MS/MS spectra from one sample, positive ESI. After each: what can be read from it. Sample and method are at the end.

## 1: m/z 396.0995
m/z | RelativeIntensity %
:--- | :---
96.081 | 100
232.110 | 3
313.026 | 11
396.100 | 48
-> Small ions: 96.081 C6H10N+. RT = 5.7 min

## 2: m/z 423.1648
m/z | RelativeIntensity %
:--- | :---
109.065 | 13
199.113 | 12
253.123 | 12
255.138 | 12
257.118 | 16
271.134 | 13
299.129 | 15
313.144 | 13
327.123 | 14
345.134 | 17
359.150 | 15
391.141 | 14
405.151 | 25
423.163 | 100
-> Best ion formula, uncertain: C21H27O9+. RT = 5.6 min.
Peak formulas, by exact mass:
  m/z 423.163 precursor
  m/z 359.150 C20H23O6+ loss of CH2O2 + H2O
  m/z 345.134 C19H21O6+ loss of C2H6O3
  m/z 327.123 C19H19O5+ loss of C2H8O4
  m/z 313.144 C19H21O4+ loss of C2H6O5
  m/z 299.129 C18H19O4+ loss of C3H8O5
  m/z 271.134 C17H19O3+ loss of C4H8O6
  m/z 257.118 C16H17O3+ loss of C5H10O6
  m/z 255.138 C17H19O2+ loss of C4H8O7
  m/z 253.123 C17H17O2+ loss of C4H10O7
  m/z 199.113 C14H15O+
  m/z 109.065 C7H9O+

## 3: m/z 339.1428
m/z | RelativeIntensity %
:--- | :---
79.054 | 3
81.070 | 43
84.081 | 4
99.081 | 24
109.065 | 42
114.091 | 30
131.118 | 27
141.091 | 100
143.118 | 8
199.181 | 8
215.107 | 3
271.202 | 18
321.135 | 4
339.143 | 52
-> Likely formula C17H22O7 ([M+H]+, ion C17H23O7+). RT = 5.2 min.
Peak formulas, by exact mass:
  m/z 339.143 precursor
  m/z 141.091 C8H13O2+ loss of C9H10O5
  m/z 109.065 C7H9O+
  m/z 99.081 C6H11O+
  m/z 81.070 C6H9+

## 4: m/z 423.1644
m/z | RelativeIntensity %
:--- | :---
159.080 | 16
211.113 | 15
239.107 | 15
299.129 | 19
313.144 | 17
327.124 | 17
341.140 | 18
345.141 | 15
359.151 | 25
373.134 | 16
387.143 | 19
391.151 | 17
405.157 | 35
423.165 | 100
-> Likely formula C21H26O9 ([M+H]+, ion C21H27O9+). RT = 5.1 min.
Peak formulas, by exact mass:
  m/z 423.165 precursor
  m/z 341.140 C20H21O5+ loss of CH6O4
  m/z 327.124 C19H19O5+ loss of C2H8O4
  m/z 313.144 C19H21O4+ loss of C2H6O5
  m/z 299.129 C18H19O4+ loss of C3H8O5
  m/z 239.107 C16H15O2+ loss of C5H12O7
  m/z 211.113 C15H15O+
  m/z 159.080 C11H11O+

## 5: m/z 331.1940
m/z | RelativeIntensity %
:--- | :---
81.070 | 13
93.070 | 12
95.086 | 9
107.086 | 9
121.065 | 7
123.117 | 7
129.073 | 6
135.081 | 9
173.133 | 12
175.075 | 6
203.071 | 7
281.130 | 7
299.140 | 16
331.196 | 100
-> Small ions: 173.133 C13H17+, 123.117 C9H15+, 121.065 C8H9O+, 107.086 C8H11+, 95.086 C7H11+, 93.070 C7H9+, 81.070 C6H9+. RT = 5.0 min

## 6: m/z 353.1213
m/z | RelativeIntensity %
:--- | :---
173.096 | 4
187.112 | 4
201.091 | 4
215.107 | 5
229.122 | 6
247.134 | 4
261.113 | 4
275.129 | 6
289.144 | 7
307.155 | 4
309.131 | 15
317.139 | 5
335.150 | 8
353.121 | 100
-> Precursor loses CO2 to 309.131. RT = 5.3 min

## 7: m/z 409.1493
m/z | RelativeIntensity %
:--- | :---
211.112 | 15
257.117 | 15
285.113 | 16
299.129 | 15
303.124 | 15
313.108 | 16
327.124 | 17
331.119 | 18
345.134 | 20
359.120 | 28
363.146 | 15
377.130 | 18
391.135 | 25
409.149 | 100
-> Likely formula C20H24O9 ([M+H]+, ion C20H25O9+). RT = 5.0 min.
Peak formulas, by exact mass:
  m/z 409.149 precursor
  m/z 363.146 C19H23O7+ loss of CH2O2
  m/z 345.134 C19H21O6+ loss of CH2O2 + H2O
  m/z 327.124 C19H19O5+ loss of CH6O4
  m/z 313.108 C18H17O5+ loss of C2H8O4
  m/z 303.124 C17H19O5+ loss of C3H6O4
  m/z 299.129 C18H19O4+ loss of C2H6O5
  m/z 285.113 C17H17O4+ loss of C3H8O5
  m/z 257.117 C16H17O3+ loss of C4H8O6
  m/z 211.112 C15H15O+ loss of C5H10O8

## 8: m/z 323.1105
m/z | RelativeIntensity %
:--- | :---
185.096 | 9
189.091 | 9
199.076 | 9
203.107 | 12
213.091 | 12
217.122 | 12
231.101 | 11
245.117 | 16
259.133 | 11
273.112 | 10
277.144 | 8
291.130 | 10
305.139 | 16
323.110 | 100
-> Likely formula C14H20O7 ([M+Na]+, ion C14H20NaO7+). Another ion of the same compound would help confirm this. RT = 5.5 min.
Peak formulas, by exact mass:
  m/z 323.110 precursor
  m/z 231.101 C14H15O3+ loss of H5NaO4
  m/z 203.107 C13H15O2+ loss of CH5NaO5
  m/z 199.076 C13H11O2+ loss of CH9NaO5
  m/z 189.091 C12H13O2+ loss of C2H7NaO5
  m/z 185.096 C13H13O+ loss of CH7NaO6

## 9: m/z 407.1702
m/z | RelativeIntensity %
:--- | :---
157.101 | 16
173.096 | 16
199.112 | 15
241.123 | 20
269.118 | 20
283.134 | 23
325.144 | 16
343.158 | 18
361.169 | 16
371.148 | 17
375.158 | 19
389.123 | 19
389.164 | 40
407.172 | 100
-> Likely formula C21H26O8 ([M+H]+, ion C21H27O8+). RT = 5.1 min.
Candidates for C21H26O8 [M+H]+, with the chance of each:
  32% Ailantinol A, COC(=O)C(C)C1CC(=O)OC2CC3C(C)=CC(=O)C(O)C3(C)C3C(=O)OCC213
  68% something else
Peak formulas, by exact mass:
  m/z 407.172 precursor
  m/z 325.144 C20H21O4+ loss of CH6O4
  m/z 283.134 C18H19O3+ loss of C3H8O5
  m/z 269.118 C17H17O3+ loss of C4H10O5
  m/z 241.123 C16H17O2+ loss of C5H10O6
  m/z 199.112 C14H15O+
  m/z 173.096 C12H13O+
  m/z 157.101 C12H13+

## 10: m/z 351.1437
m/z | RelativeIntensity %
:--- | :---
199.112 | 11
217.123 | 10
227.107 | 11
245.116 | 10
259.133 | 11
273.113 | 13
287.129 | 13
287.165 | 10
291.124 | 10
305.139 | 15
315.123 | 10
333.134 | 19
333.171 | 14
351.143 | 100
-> Likely formula C18H22O7 ([M+H]+, ion C18H23O7+). RT = 5.7 min.
Peak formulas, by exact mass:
  m/z 351.143 precursor
  m/z 333.134 C18H21O6+ loss of H2O
  m/z 315.123 C18H19O5+ loss of 2 H2O
  m/z 305.139 C17H21O5+ loss of CH2O2
  m/z 291.124 C16H19O5+ loss of C2H4O2
  m/z 287.129 C17H19O4+ loss of CH2O2 + H2O
  m/z 273.113 C16H17O4+ loss of C2H6O3
  m/z 259.133 C16H19O3+ loss of C2H4O4
  m/z 227.107 C15H15O2+ loss of C3H8O5
  m/z 217.123 C14H17O2+ loss of C4H6O5
  m/z 199.112 C14H15O+ loss of C4H8O6

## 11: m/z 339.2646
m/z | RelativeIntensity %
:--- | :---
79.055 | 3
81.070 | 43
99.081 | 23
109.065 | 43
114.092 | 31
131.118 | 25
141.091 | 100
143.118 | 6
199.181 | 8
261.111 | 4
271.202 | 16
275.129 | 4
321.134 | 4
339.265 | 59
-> Best ion formula, uncertain: C19H35N2O3+. RT = 5.2 min.
Peak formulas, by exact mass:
  m/z 339.265 precursor
  m/z 271.202 C14H27N2O3+ loss of C5H8
  m/z 199.181 C11H23N2O+ loss of C8H12O2
  m/z 143.118 C7H15N2O+ loss of C12H20O2
  m/z 141.091 C8H13O2+ loss of C11H22N2O
  m/z 131.118 C6H15N2O+
  m/z 114.092 C6H12NO+
  m/z 109.065 C7H9O+
  m/z 99.081 C6H11O+
  m/z 81.070 C6H9+

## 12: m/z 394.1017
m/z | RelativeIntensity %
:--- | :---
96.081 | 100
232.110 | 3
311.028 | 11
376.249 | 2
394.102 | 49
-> Small ions: 96.081 C6H10N+. Tentative formulas, best first: C20H19ClF2NO3+, score 0.37; C19H19F2NO4P+, score 0.25; C13H21N3O9P+, score 0.22. RT = 5.7 min

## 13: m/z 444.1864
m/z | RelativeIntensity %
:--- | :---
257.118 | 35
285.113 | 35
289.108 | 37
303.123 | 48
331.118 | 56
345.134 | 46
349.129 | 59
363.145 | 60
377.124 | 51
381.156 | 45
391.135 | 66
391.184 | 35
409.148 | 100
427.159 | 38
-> Ion formula C20H30NO10+; adduct and structure open. RT = 5.2 min.
Peak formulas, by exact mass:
  m/z 427.159 C20H27O10+ loss of NH3
  m/z 391.184 C17H29NO9+•
  m/z 381.156 C19H25O8+ loss of CH5NO2
  m/z 377.124 C19H21O8+ loss of CH9NO2
  m/z 363.145 C19H23O7+ loss of CH7NO3
  m/z 349.129 C18H21O7+ loss of C2H9NO3
  m/z 345.134 C19H21O6+ loss of CH9NO4
  m/z 331.118 C18H19O6+ loss of C2H11NO4
  m/z 303.123 C17H19O5+ loss of C3H11NO5
  m/z 285.113 C17H17O4+ loss of C3H13NO6

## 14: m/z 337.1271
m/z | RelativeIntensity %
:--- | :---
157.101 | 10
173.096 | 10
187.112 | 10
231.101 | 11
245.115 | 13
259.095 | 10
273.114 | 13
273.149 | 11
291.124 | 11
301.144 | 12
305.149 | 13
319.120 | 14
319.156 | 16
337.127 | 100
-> Best ion formula, uncertain: C17H21O7+. RT = 5.1 min.
Peak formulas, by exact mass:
  m/z 337.127 precursor
  m/z 291.124 C16H19O5+ loss of CH2O2
  m/z 187.112 C13H15O+ loss of C4H6O6
  m/z 173.096 C12H13O+ loss of C5H8O6
  m/z 157.101 C12H13+ loss of C5H8O7

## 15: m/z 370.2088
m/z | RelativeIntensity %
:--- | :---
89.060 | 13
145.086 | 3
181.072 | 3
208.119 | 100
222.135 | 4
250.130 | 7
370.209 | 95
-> Small ions: 89.060 C4H9O2+. RT = 5.5 min

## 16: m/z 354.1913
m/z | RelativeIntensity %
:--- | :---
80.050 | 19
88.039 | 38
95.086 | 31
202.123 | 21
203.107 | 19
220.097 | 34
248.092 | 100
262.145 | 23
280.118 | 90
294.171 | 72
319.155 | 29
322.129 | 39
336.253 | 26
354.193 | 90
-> Ion formula C18H28NO6+; adduct and structure open. RT = 5.8 min.
Peak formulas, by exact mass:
  m/z 354.193 precursor
  m/z 319.155 C18H23O5+ loss of H2O + NH3
  m/z 294.171 C16H24NO4+ loss of C2H4O2
  m/z 280.118 C14H18NO5+ loss of C4H10O
  m/z 262.145 C15H20NO3+ loss of C3H8O3
  m/z 220.097 C12H14NO3+ loss of C6H14O3
  m/z 203.107 C13H15O2+ loss of C5H13NO4
  m/z 202.123 C13H16NO+ loss of C5H12O5
  m/z 95.086 C7H11+
  m/z 88.039 C3H6NO2+
  m/z 80.050 C5H6N+

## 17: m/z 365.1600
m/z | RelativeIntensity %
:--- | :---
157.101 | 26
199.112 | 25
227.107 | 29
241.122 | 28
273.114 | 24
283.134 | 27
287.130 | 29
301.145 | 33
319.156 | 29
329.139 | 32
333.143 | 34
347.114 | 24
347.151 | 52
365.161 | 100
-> Likely formula C19H24O7 ([M+H]+, ion C19H25O7+). RT = 5.1 min.
Peak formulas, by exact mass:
  m/z 365.161 precursor
  m/z 329.139 C19H21O5+ loss of 2 H2O
  m/z 301.145 C18H21O4+ loss of CH2O2 + H2O
  m/z 283.134 C18H19O3+ loss of CH6O4
  m/z 241.122 C16H17O2+ loss of C3H8O5
  m/z 227.107 C15H15O2+ loss of C4H10O5
  m/z 199.112 C14H15O+ loss of C5H10O6
  m/z 157.101 C12H13+

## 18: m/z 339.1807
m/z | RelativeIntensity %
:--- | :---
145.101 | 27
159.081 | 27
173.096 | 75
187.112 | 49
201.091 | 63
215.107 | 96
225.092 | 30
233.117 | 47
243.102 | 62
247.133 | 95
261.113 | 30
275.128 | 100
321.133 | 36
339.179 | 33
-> Likely formula C18H26O6 ([M+H]+, ion C18H27O6+). RT = 5.8 min.
Peak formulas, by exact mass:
  m/z 339.179 precursor
  m/z 275.128 C16H19O4+ loss of C2H8O2
  m/z 261.113 C15H17O4+ loss of C3H10O2
  m/z 247.133 C15H19O3+ loss of C3H8O3
  m/z 243.102 C15H15O3+ loss of C3H12O3
  m/z 233.117 C14H17O3+ loss of C4H10O3
  m/z 225.092 C15H13O2+ loss of C3H14O4
  m/z 187.112 C13H15O+ loss of C5H12O5
  m/z 173.096 C12H13O+ loss of C6H14O5
  m/z 159.081 C11H11O+ loss of C7H16O5
  m/z 145.101 C11H13+ loss of C7H14O6

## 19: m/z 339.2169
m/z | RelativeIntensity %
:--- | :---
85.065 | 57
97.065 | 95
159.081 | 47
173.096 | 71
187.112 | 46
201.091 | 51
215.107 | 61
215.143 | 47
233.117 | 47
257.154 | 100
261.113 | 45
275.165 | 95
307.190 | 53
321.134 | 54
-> Likely formula C19H30O5 ([M+H]+, ion C19H31O5+). RT = 5.6 min.
Peak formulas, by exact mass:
  m/z 275.165 C17H23O3+ loss of C2H8O2
  m/z 257.154 C17H21O2+ loss of C2H10O3
  m/z 173.096 C12H13O+ loss of C7H18O4
  m/z 159.081 C11H11O+ loss of C8H20O4
  m/z 97.065 C6H9O+
  m/z 85.065 C5H9O+

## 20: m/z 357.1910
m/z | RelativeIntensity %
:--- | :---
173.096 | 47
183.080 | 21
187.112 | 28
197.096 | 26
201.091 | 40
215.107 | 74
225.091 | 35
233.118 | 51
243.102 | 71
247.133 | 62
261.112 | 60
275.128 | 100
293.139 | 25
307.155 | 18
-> Likely formula C18H28O7 ([M+H]+, ion C18H29O7+). RT = 5.8 min.
Peak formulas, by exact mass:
  m/z 307.155 C17H23O5+ loss of CH6O2
  m/z 293.139 C16H21O5+ loss of C2H8O2
  m/z 275.128 C16H19O4+ loss of C2H10O3
  m/z 261.112 C15H17O4+ loss of C3H12O3
  m/z 247.133 C15H19O3+ loss of C3H10O4
  m/z 243.102 C15H15O3+ loss of C3H14O4
  m/z 225.091 C15H13O2+ loss of C3H16O5
  m/z 187.112 C13H15O+ loss of C5H14O6
  m/z 183.080 C13H11O+ loss of C5H18O6
  m/z 173.096 C12H13O+ loss of C6H16O6

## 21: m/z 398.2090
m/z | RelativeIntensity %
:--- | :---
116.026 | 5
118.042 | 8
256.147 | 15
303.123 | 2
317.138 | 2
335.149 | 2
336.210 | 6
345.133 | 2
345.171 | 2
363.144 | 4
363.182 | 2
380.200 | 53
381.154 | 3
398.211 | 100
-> Likely metal adduct ion. RT = 5.7 min

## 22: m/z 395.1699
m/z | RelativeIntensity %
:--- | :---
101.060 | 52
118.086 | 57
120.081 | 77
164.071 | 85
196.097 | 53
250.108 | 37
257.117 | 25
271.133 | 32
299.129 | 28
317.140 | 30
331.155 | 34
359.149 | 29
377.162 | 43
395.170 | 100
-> Precursor loses 2 H2O to 359.149, CH2O2 + H2O to 331.155. Small ions: 120.081 C8H10N+, 118.086 C5H12NO2+, 101.060 C5H9O2+. RT = 5.5 min

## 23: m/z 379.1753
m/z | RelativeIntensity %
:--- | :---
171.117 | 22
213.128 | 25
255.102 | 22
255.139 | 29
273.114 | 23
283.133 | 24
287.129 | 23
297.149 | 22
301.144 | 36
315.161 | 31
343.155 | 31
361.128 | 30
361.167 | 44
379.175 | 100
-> Likely formula C20H26O7 ([M+H]+, ion C20H27O7+). RT = 5.7 min.
Peak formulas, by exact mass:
  m/z 379.175 precursor
  m/z 343.155 C20H23O5+ loss of 2 H2O
  m/z 315.161 C19H23O4+ loss of CH2O2 + H2O
  m/z 301.144 C18H21O4+ loss of C2H6O3
  m/z 297.149 C19H21O3+ loss of CH6O4
  m/z 287.129 C17H19O4+ loss of C3H8O3
  m/z 283.133 C18H19O3+ loss of C2H8O4
  m/z 255.139 C17H19O2+ loss of C3H8O5
  m/z 213.128 C15H17O+ loss of C5H10O6
  m/z 171.117 C13H15+

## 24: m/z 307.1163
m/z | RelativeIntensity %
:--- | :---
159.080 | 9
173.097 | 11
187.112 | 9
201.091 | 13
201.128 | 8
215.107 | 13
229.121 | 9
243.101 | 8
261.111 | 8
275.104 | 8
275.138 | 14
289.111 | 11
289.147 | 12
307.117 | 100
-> Likely formula C16H18O6 ([M+H]+, ion C16H19O6+). RT = 5.0 min.
Peak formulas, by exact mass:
  m/z 307.117 precursor
  m/z 215.107 C14H15O2+ loss of C2H4O4
  m/z 201.128 C14H17O+ loss of C2H2O5
  m/z 201.091 C13H13O2+ loss of C3H6O4
  m/z 187.112 C13H15O+ loss of C3H4O5
  m/z 173.097 C12H13O+ loss of C4H6O5
  m/z 159.080 C11H11O+ loss of C5H8O5

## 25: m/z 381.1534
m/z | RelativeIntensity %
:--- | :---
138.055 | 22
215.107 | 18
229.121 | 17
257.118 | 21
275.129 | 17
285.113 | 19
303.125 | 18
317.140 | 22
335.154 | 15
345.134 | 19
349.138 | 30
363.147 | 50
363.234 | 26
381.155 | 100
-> Likely formula C19H24O8 ([M+H]+, ion C19H25O8+). A better scan would help confirm this. RT = 5.1 min.
Peak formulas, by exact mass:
  m/z 381.155 precursor
  m/z 345.134 C19H21O6+ loss of 2 H2O
  m/z 317.140 C18H21O5+ loss of CH2O2 + H2O
  m/z 285.113 C17H17O4+ loss of C2H8O4
  m/z 275.129 C16H19O4+ loss of C3H6O4
  m/z 257.118 C16H17O3+ loss of C3H8O5
  m/z 215.107 C14H15O2+ loss of C5H10O6

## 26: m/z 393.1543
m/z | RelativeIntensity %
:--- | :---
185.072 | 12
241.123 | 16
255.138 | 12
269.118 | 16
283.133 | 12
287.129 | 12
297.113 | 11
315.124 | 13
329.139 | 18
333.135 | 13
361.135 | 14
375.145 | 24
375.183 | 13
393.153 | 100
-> Likely formula C20H24O8 ([M+H]+, ion C20H25O8+). RT = 5.5 min.
Peak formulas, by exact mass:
  m/z 393.153 precursor
  m/z 375.145 C20H23O7+ loss of H2O
  m/z 329.139 C19H21O5+ loss of CH2O2 + H2O
  m/z 297.113 C18H17O4+ loss of C2H8O4
  m/z 287.129 C17H19O4+ loss of C3H6O4
  m/z 283.133 C18H19O3+ loss of C2H6O5
  m/z 269.118 C17H17O3+ loss of C3H8O5
  m/z 255.138 C17H19O2+ loss of C3H6O6
  m/z 241.123 C16H17O2+ loss of C4H8O6

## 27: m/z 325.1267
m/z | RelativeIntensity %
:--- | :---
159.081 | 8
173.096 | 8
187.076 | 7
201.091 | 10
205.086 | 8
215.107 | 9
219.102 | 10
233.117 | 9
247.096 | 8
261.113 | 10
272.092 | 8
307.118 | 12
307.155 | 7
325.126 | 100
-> Best ion formula, uncertain: C14H22NaO7+. Another ion of the same compound would help confirm this. RT = 5.2 min.
Peak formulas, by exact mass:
  m/z 325.126 precursor
  m/z 233.117 C14H17O3+ loss of H5NaO4
  m/z 219.102 C13H15O3+ loss of CH7NaO4
  m/z 205.086 C12H13O3+ loss of C2H9NaO4
  m/z 201.091 C13H13O2+ loss of CH9NaO5
  m/z 187.076 C12H11O2+ loss of C2H11NaO5
  m/z 173.096 C12H13O+ loss of C2H9NaO6
  m/z 159.081 C11H11O+ loss of C3H11NaO6

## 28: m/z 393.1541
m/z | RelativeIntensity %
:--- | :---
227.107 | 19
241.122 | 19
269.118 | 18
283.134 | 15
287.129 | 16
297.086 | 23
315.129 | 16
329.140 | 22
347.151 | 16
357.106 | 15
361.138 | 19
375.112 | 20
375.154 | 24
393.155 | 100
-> Likely formula C20H24O8 ([M+H]+, ion C20H25O8+). RT = 5.1 min.
Peak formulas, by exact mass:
  m/z 393.155 precursor
  m/z 329.140 C19H21O5+ loss of CH2O2 + H2O
  m/z 287.129 C17H19O4+ loss of C3H6O4
  m/z 283.134 C18H19O3+ loss of C2H6O5
  m/z 269.118 C17H17O3+ loss of C3H8O5
  m/z 241.122 C16H17O2+ loss of C4H8O6
  m/z 227.107 C15H15O2+ loss of C5H10O6

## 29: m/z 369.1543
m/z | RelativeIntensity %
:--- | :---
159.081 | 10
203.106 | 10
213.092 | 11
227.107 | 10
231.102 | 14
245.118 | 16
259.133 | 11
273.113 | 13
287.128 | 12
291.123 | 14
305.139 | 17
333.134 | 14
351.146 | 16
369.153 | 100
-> Likely formula C18H24O8 ([M+H]+, ion C18H25O8+). RT = 5.3 min.
Peak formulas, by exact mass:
  m/z 369.153 precursor
  m/z 333.134 C18H21O6+ loss of 2 H2O
  m/z 305.139 C17H21O5+ loss of CH2O2 + H2O
  m/z 291.123 C16H19O5+ loss of C2H6O3
  m/z 287.128 C17H19O4+ loss of CH6O4
  m/z 273.113 C16H17O4+ loss of C2H8O4
  m/z 259.133 C16H19O3+ loss of C2H6O5
  m/z 245.118 C15H17O3+ loss of C3H8O5
  m/z 231.102 C14H15O3+ loss of C4H10O5
  m/z 227.107 C15H15O2+ loss of C3H10O6
  m/z 203.106 C13H15O2+ loss of C5H10O6
  m/z 159.081 C11H11O+

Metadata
Source given for the study: environmental samples
Instrument: Q Exactive
This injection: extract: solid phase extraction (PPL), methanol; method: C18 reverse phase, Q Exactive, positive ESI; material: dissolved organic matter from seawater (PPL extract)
Study: Lab ETNP 2017 and 2018
Keywords: DOM, marine metabolomes
Accession: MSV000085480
